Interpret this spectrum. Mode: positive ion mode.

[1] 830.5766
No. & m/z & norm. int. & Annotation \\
1 & 107.0854 & 84 & C8H11+ \\
2 & 147.1166 & 88 & C11H15+ \\
3 & 159.1164 & 99 &  \\
4 & 161.1321 & 88 & C12H17+ \\
5 & 173.1320 & 100 & C13H17+ \\
6 & 255.2102 & 1000 & C19H27+ \\
7 & 283.2419 & 82 & C21H31+ \\
8 & 353.2462 & 236 & C24H33O2+ \\
9 & 371.2571 & 576 & C24H35O3+ \\
10 & 389.2674 & 424 & C24H37O4+ \\
Which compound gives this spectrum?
Likely 3-Dehydrocholic acid, CC(CCC(=O)O)C1CCC2C3C(O)CC4CC(=O)CCC4(C)C3CC(O)C12C or a close isomer (C24H38O5, [2M+NH4]+). This ion alone may not settle the call. (p = 0.77). RT = 6.2 min

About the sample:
Species: Mus musculus
Mass spectrometer: Q Exactive
Preparation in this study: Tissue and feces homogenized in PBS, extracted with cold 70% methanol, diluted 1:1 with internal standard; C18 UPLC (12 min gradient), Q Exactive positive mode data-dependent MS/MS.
This injection: material: gallbladder; extract: 70% methanol; genotype: Baat knockout
Project: BAAT knockout mouse metabolome
Keywords: Mouse, bile acid, BAAT
